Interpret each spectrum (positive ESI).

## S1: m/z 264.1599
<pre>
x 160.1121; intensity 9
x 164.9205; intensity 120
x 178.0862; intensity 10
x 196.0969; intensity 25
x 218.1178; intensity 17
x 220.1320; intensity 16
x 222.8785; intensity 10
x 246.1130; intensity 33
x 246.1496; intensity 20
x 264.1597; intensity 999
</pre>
Best ion formula, uncertain: C15H22NO3+. This spectrum alone may not be enough to confirm it. Retention 42 s.

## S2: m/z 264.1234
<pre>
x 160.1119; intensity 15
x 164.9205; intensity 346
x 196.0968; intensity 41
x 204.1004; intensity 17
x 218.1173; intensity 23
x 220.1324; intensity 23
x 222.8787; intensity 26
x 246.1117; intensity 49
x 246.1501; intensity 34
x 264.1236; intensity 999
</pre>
Ion formula C14H18NO4+; adduct and structure open. A better scan would help confirm this. Retention 44 s.

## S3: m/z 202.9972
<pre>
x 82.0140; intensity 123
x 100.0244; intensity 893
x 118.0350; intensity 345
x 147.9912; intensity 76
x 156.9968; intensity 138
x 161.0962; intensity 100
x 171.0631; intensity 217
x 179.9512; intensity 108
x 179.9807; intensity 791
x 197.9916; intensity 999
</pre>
Unassigned. Retention 46 s.

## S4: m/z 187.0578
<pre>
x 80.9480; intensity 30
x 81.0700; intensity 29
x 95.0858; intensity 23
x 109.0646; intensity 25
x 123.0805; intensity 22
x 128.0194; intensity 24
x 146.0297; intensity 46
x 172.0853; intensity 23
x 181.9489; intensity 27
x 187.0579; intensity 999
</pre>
Best ion formula, uncertain: C6H12NaO5+. A better scan would help confirm this. Retention 46 s.

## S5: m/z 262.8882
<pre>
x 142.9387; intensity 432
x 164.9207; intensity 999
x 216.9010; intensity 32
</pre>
Likely inorganic or metal-containing ion. Retention 48 s.

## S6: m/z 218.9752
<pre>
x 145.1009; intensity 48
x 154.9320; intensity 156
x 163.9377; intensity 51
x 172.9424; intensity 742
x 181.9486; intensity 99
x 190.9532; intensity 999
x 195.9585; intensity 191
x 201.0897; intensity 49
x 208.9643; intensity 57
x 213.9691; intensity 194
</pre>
Likely inorganic or metal-containing ion. Retention 48 s.

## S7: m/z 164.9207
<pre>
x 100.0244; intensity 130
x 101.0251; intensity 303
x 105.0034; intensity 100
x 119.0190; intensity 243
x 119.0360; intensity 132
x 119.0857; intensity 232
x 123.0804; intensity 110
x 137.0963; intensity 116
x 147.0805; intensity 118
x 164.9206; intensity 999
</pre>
Unknown. Retention 50 s.

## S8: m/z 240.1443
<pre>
x 89.0598; intensity 604; label C4H9O2+
x 125.0599; intensity 148; label C7H9O2+
x 127.0392; intensity 304; label C6H7O3+
x 133.0861; intensity 273; label C6H13O3+
x 180.1024; intensity 178
x 182.0814; intensity 193
x 187.0605; intensity 166
x 195.1231; intensity 999; label C8H19O5+ loss of CH3NO
x 222.0767; intensity 137
x 222.1141; intensity 176
</pre>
Best ion formula, uncertain: C9H22NO6+. This spectrum alone may not be enough to confirm it. Retention 52 s.

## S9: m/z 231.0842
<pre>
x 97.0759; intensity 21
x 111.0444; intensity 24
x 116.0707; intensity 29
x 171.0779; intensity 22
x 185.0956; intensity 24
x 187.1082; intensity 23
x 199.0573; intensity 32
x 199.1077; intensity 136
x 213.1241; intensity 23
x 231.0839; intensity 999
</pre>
Precursor loses CH4O to 199.0573. Fragments with one fitting formula: 97.0759 C5H9N2+. Retention 53 s.

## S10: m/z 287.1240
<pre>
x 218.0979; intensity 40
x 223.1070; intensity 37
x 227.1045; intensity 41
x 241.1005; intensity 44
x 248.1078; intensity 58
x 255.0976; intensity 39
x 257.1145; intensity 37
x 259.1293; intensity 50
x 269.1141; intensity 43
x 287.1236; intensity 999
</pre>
Best ion formula, uncertain: C12H19N2O6+. This ion alone may not settle the call. Retention 53 s.

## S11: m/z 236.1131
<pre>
x 84.0445; intensity 312; label C4H6NO+
x 98.0600; intensity 166; label C5H8NO+
x 126.0550; intensity 793; label C6H8NO2+
x 138.0550; intensity 999; label C7H8NO2+ loss of C2H10O4
x 144.0655; intensity 388; label C6H10NO3+ loss of C3H8O3
x 168.0655; intensity 239; label C8H10NO3+ loss of CH8O3
x 186.0760; intensity 256; label C8H12NO4+ loss of CH6O2
x 204.0867; intensity 317; label C8H14NO5+ loss of CH4O
x 218.0804; intensity 104
x 218.1012; intensity 124
</pre>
Likely Methyl 2-acetamido-2-deoxy-glucopyranoside, COC1OC(CO)C(O)C(O)C1NC(C)=O or a close isomer (C9H17NO6, [M+H]+). Likely class: Organooxygen compounds. Retention 54 s.

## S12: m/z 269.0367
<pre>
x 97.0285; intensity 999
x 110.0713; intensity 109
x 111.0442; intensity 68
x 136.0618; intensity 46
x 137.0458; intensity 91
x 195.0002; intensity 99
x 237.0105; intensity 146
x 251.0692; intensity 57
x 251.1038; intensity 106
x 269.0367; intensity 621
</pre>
Formula candidates: C16H10ClO2+ (40% of fragment height). Precursor loses CH4O to 237.0105. Retention 55 s.

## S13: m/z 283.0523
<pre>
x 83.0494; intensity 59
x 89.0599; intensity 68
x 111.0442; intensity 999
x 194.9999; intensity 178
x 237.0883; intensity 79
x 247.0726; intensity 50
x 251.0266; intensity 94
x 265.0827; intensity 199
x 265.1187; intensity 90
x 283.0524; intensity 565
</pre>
Formula candidates: C17H12ClO2+ (50% of fragment height). Fragments with one fitting formula: 89.0599 C4H9O2+, 83.0494 C5H7O+. Retention 56 s.

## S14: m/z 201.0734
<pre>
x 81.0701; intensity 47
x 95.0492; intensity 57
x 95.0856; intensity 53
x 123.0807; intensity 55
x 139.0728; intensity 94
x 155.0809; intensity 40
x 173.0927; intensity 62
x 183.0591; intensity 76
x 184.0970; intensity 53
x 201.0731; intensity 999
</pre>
Not annotated. Retention 57 s.

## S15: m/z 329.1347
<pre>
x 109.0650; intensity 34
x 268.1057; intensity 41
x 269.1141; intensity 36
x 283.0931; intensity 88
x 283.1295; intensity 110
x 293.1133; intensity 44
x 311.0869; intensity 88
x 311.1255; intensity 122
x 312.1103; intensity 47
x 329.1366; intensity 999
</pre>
Precursor loses 2 H2O to 293.1133, CH2O2 to 283.1295, C2H6O to 283.0931, C2H4O2 to 269.1141. Fragments with one fitting formula: 109.0650 C7H9O+. Retention 61 s.

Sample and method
Source given for the study: environmental samples
Instrument: Q Exactive
Preparation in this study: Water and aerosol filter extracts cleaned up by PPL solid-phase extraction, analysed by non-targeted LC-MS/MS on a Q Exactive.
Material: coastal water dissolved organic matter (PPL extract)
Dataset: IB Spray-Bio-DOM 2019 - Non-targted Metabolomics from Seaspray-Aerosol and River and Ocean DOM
